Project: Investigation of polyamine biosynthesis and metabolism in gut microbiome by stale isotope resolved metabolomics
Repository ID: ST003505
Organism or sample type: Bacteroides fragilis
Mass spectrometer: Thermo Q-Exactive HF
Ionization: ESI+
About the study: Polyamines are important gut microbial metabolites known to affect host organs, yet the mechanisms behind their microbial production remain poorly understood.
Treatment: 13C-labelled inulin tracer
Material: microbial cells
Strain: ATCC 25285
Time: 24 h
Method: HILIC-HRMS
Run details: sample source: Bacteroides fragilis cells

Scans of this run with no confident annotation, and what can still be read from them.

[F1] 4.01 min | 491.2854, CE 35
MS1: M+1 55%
377.3394 4% | 352.3271 4% | 351.3237 4% | 304.8814 5% |
304.8625 4% | 263.1397 3% | 257.1882 2% | 235.1439 12% [C13H19N2O2+] |
230.1581 6% | 229.1547 100% [C11H21N2O3+] | 216.1231 4% [C10H18NO4+] | 213.1606 3% |
213.1232 6% [C10H17N2O3+] | 185.1641 2% | 178.9818 2% | 155.8928 2% |
153.8070 2% | 136.0757 29% [C8H10NO+] | 120.0806 3% | 116.0706 4% [C5H10NO2+] |
100.9776 2% | 86.0970 5% [C5H12N+] | 72.0815 7% [C4H10N+] | 70.0658 74% [C4H8N+] |
67.9015 3% | 63.9972 2% | 58.0658 4%
Assignment: C25H39N4O6+; most likely C25H38N4O6 as [M+H]+. No structure assigned.
Ranked candidates for C25H38N4O6 [M+H]+: tyrosyl-l-valyl-l-prolyl-l-leucine, CC(C)CC(NC(=O)C1CCCN1C(=O)C(NC(=O)C(N)Cc1ccc(O)cc1)C(C)C)C(=O)O, p=0.18; CCC(C)C(NC(=O)C1CCCN1C(=O)C(NC(=O)C(N)Cc1ccc(O)cc1)C(C)C)C(=O)O (in silico), p=0.03; none of these, p=0.79

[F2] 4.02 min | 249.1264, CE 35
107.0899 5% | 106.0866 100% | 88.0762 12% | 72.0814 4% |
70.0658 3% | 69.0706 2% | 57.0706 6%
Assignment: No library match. Ranked ion formulas (unconfirmed): C10H21N2O3S+ (score 0.83, explains 90%). The first would be C10H20N2O3S as [M+H]+. Under C10H21N2O3S+: fragment formulas: 106.0866 C4H12NO2+, 88.0762 C4H10NO+, 57.0706 C4H9+. The spectrum may be mixed.

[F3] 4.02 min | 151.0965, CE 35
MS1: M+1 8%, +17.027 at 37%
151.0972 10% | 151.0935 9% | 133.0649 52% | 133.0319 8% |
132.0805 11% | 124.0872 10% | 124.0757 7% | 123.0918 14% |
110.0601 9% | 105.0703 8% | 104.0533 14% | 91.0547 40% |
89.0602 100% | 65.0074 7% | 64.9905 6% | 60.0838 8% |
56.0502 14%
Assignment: C6H15O4+; most likely C6H14O4 as [M+H]+. No structure assigned.

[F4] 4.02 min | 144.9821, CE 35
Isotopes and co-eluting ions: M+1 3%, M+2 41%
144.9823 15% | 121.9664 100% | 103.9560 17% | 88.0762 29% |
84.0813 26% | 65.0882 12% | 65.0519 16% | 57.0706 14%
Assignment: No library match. No confident formula.

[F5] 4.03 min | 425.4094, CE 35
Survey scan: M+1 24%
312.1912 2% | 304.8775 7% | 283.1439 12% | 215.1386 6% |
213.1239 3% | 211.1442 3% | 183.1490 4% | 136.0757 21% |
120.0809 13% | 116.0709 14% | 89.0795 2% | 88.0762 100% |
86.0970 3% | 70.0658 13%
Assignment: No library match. Ranked ion formulas (unconfirmed): C26H53N2O2+ (score 0.85, explains 62%). The first would be C26H52N2O2 as [M+H]+. Under C26H53N2O2+: assigned ions: 183.1490 C10H19N2O+, 136.0757 C8H10NO+, 120.0809 C8H10N+, 116.0709 C5H10NO2+, 88.0762 C4H10NO+, 70.0658 C4H8N+.

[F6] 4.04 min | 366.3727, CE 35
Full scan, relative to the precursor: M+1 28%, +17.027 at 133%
366.3721 74% [C24H48NO+ precursor] | 349.3467 39% [C24H45O+] | 331.3349 23% | 304.8727 27% |
251.1506 81% | 235.1189 27% | 234.1236 47% | 207.1130 23% |
173.1286 100% | 166.0862 32% | 166.0612 62% | 135.1168 37% [C10H15+] |
123.1169 32% [C9H15+] | 121.1012 32% [C9H13+] | 120.0810 53% | 114.0916 34% [C6H12NO+] |
111.1172 38% [C8H15+] | 110.0715 61% | 109.1016 24% [C8H13+] | 97.1017 60% [C7H13+] |
95.0860 33% [C7H11+] | 86.0970 83% [C5H12N+] | 85.1017 24% [C6H13+] | 83.0860 51% [C6H11+] |
81.0705 40% [C6H9+] | 71.0862 32% [C5H11+] | 69.0706 63% [C5H9+] | 57.0706 44% [C4H9+]
Assignment: Tentative composition C24H48NO+.

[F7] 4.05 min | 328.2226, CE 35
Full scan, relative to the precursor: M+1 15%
328.2218 8% [C16H30N3O4+ precursor] | 310.3108 12% | 304.8682 8% | 254.9108 2% |
246.1336 3% | 230.1577 6% | 229.1546 100% [C11H21N2O3+] | 215.1389 45% [C10H19N2O3+] |
213.1598 11% [C11H21N2O2+] | 211.1438 5% [C11H19N2O2+] | 203.0767 4% | 203.0650 7% |
197.1284 13% [C10H17N2O2+] | 185.1648 51% [C10H21N2O+] | 183.1491 13% [C10H19N2O+] | 169.1333 17% [C9H17N2O+] |
129.0183 4% | 118.0863 2% | 116.0708 55% [C5H10NO2+] | 98.0602 3% |
88.0128 2% | 86.0969 51% [C5H12N+] | 77.0134 3% | 74.0043 2% |
72.0814 40% [C4H10N+] | 71.0691 3% | 70.0658 94% [C4H8N+] | 68.0501 2%
Assignment: [M+H]+ of C16H29N3O4; a weak lead is Leu-Val-Pro, CC(C)CC(N)C(=O)NC(C(=O)N1CCCC1C(=O)O)C(C)C or something close to it. Likely class: Carboxylic acids and derivatives.
Ranked candidates for C16H29N3O4 [M+H]+: Ile-Val-Pro, CCC(C)C(N)C(=O)NC(C(=O)N1CCCC1C(=O)O)C(C)C, p=0.14; Leu-Val-Pro, CC(C)CC(N)C(=O)NC(C(=O)N1CCCC1C(=O)O)C(C)C, p=0.06; Val-Ile-Pro, CCC(C)C(NC(=O)C(N)C(C)C)C(=O)N1CCCC1C(=O)O, p=0.06; none of these, p=0.74

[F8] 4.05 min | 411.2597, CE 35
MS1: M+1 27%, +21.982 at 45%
214.1267 4% | 213.1232 100% [C10H17N2O3+] | 199.1441 3% | 171.1491 8% [C9H19N2O+] |
116.0708 16% [C5H10NO2+] | 74.0606 5% [C3H8NO+] | 72.0814 10% [C4H10N+] | 70.0658 38% [C4H8N+]
Assignment: [M+H]+ of C20H34N4O5; a weak lead is CC(C)C(N)C(=O)NC(C(=O)N1CCCC1C(=O)N1CCCC1C(=O)O)C(C)C or something close to it. Likely class: Polypeptides.
Ranked candidates for C20H34N4O5 [M+H]+: CC(C)C(N)C(=O)NC(C(=O)N1CCCC1C(=O)N1CCCC1C(=O)O)C(C)C, p=0.51; none of these, p=0.49

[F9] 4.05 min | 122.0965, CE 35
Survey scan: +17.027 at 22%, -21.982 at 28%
122.0966 100% [C8H12N+ precursor] | 80.0500 2% [C5H6N+] | 79.0550 2% [C6H7+] | 76.8941 1%
Assignment: C8H12N+; most likely C8H11N as [M+H]+. No structure assigned.
Ranked candidates for C8H11N [M+H]+: 2-prop-1-enyl-2,3-dihydropyridine, CC=CC1CC=CC=N1, p=0.26; 4-prop-2-enyl-1,4-dihydropyridine, C=CCC1C=CNC=C1, p=0.04; none of these, p=0.70

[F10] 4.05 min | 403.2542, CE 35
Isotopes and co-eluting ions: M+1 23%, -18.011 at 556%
341.3608 6% | 340.3573 16% | 233.1497 4% [C10H21N2O4+] | 224.1954 3% |
219.1335 7% | 217.0344 4% | 215.1389 6% [C10H19N2O3+] | 203.1387 4% [C9H19N2O3+] |
202.0929 3% | 201.1237 5% [C9H17N2O3+] | 187.1442 4% | 185.1283 11% [C9H17N2O2+] |
185.0808 41% [C9H13O4+] | 173.1282 14% [C8H17N2O2+] | 171.1492 8% [C9H19N2O+] | 171.1129 8% [C8H15N2O2+] |
157.1334 12% [C8H17N2O+] | 157.0131 37% [C6H5O5+] | 143.1180 16% [C7H15N2O+] | 139.0025 19% |
130.0216 4% | 129.0183 100% [C5H5O4+] | 111.0077 3% | 102.0917 3% |
94.0773 3% | 88.0762 6% [C4H10NO+] | 86.0969 69% [C5H12N+] | 72.0814 26% [C4H10N+]
Assignment: Tentative composition C18H35N4O6+. This ion alone may not settle the call.

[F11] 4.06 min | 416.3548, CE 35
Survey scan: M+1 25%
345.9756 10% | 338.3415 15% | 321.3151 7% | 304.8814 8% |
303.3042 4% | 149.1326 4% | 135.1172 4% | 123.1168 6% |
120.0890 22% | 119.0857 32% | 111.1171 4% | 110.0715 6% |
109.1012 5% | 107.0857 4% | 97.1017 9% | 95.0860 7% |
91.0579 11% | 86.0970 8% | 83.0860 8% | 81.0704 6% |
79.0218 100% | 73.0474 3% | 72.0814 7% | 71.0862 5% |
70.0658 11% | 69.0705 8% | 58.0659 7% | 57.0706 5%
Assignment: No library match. Ranked ion formulas (unconfirmed): C24H50NO2S+ (score 0.09, explains 81%). Low-mass fragments fit 123.1168 C9H15+, 119.0857 C9H11+, 110.0715 C5H8N3+, 97.1017 C7H13+, 95.0860 C7H11+, 86.0970 C5H12N+, 83.0860 C6H11+, 81.0704 C6H9+, 72.0814 C4H10N+, 70.0658 C4H8N+, 69.0705 C5H9+, 58.0659 C3H8N+.

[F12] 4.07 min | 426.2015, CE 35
314.1706 4% | 312.1916 5% | 311.1390 4% | 304.8705 8% |
284.1471 6% | 283.1439 43% [C17H19N2O2+] | 263.1387 4% [C14H19N2O3+] | 238.1224 2% |
229.1550 8% [C11H21N2O3+] | 217.1185 4% | 215.1391 8% [C10H19N2O3+] | 213.1226 2% |
211.1439 6% [C11H19N2O2+] | 202.2520 7% | 183.1493 8% [C10H19N2O+] | 169.1332 3% |
137.0791 4% | 136.0757 100% [C8H10NO+] | 123.1169 2% | 120.0810 52% [C8H10N+] |
119.0493 2% | 116.0708 58% [C5H10NO2+] | 89.0796 4% | 88.0762 98% [C4H10NO+] |
86.0969 5% [C5H12N+] | 81.0704 2% | 72.0815 2% | 70.0658 38% [C4H8N+]
Assignment: Likely Phe-Tyr-Pro, NC(Cc1ccccc1)C(=O)NC(Cc1ccc(O)cc1)C(=O)N1CCCC1C(=O)O or a close isomer (C23H27N3O5, [M+H]+). Likely class: Carboxylic acids and derivatives. The spectrum may be mixed.
Ranked candidates for C23H27N3O5 [M+H]+: Phe-Tyr-Pro, NC(Cc1ccccc1)C(=O)NC(Cc1ccc(O)cc1)C(=O)N1CCCC1C(=O)O, p=0.72; none of these, p=0.28

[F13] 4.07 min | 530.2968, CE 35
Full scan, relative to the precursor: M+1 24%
376.2226 2% | 371.2072 2% | 304.8660 4% | 302.1493 4% |
284.1390 5% [C16H18N3O2+] | 274.1546 3% | 256.1434 2% | 245.1285 4% [C14H17N2O2+] |
230.1581 6% | 229.1546 100% [C11H21N2O3+] | 217.1332 7% [C13H17N2O+] | 202.1180 4% |
183.1491 4% | 155.0814 40% [C7H11N2O2+] | 127.0867 39% [C6H11N2O+] | 120.0809 13% [C8H10N+] |
119.0858 7% [C9H11+] | 86.0969 3% | 70.0658 65% [C4H8N+]
Assignment: [M+H]+ of C27H39N5O6; a weak lead is CCC(C)C(NC(=O)C1CCCN1C(=O)C(Cc1ccccc1)NC(=O)C1CCCN1C(=O)CN)C(=O)O or something close to it. Likely class: Polypeptides.
Ranked candidates for C27H39N5O6 [M+H]+: CCC(C)C(NC(=O)C1CCCN1C(=O)C(Cc1ccccc1)NC(=O)C1CCCN1C(=O)CN)C(=O)O, p=0.38; CC(C)CC(NC(=O)C1CCCN1C(=O)C(Cc1ccccc1)NC(=O)C1CCCN1C(=O)CN)C(=O)O, p=0.21; none of these, p=0.41

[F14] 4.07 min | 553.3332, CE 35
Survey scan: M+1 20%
355.0699 6% | 327.2109 7% | 326.3049 11% | 326.2072 100% |
325.1866 5% [C15H25N4O4+] | 308.2944 6% | 285.0097 5% | 266.2840 5% [C18H36N+] |
244.1292 32% [C10H18N3O4+] | 230.1579 7% | 230.1136 5% [C9H16N3O4+] | 229.1546 91% [C11H21N2O3+] |
228.1344 7% [C10H18N3O3+] | 212.1028 5% [C9H14N3O3+] | 211.1440 10% [C11H19N2O2+] | 200.1392 20% [C9H18N3O2+] |
195.1125 4% [C10H15N2O2+] | 183.1492 10% [C10H19N2O+] | 183.1128 4% [C9H15N2O2+] | 155.1180 4% [C8H15N2O+] |
147.0765 9% [C5H11N2O3+] | 126.0552 5% [C6H8NO2+] | 98.0605 6% [C5H8NO+] | 86.0969 14% [C5H12N+] |
81.0705 6% [C6H9+] | 72.0814 7% [C4H10N+] | 70.0658 63% [C4H8N+] | 67.0549 5% [C5H7+]
Assignment: [M+H]+ of C26H44N6O7; a weak lead is CCC(C)C(NC(=O)C(N)CC(N)=O)C(=O)N1CCCC1C(=O)N1CCCC1C(=O)NC(CC(C)C)C(=O)O or something close to it. Likely class: Polypeptides.

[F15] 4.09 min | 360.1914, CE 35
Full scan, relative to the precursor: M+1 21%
263.1386 9% [C14H19N2O3+] | 260.1607 3% | 245.1284 21% [C14H17N2O2+] | 229.1547 15% [C11H21N2O3+] |
218.1369 4% | 217.1335 63% [C13H17N2O+] | 213.1233 30% [C10H17N2O3+] | 201.1232 3% |
199.1805 5% | 189.1234 11% [C8H17N2O3+] | 189.0871 14% [C7H13N2O4+] | 185.1648 10% [C10H21N2O+] |
171.1128 10% [C8H15N2O2+] | 147.0764 14% [C5H11N2O3+] | 144.1214 3% | 143.1180 22% [C7H15N2O+] |
143.0815 3% | 130.0499 10% [C5H8NO3+] | 120.0809 29% [C8H10N+] | 116.0709 22% [C5H10NO2+] |
115.0869 5% [C5H11N2O+] | 104.0532 5% | 88.0762 3% | 87.1004 4% |
86.0970 45% [C5H12N+] | 86.0605 7% [C4H8NO+] | 72.0814 33% [C4H10N+] | 70.0658 100% [C4H8N+]
Assignment: C19H26N3O4+; most likely C19H25N3O4 as [M+H]+. No structure assigned.
Ranked candidates for C19H25N3O4 [M+H]+: Pro-Phe-Pro, O=C(NC(Cc1ccccc1)C(=O)N1CCCC1C(=O)O)C1CCCN1, p=0.49; Phe-Pro-Pro, NC(Cc1ccccc1)C(=O)N1CCCC1C(=O)N1CCCC1C(=O)O, p=0.06; none of these, p=0.45
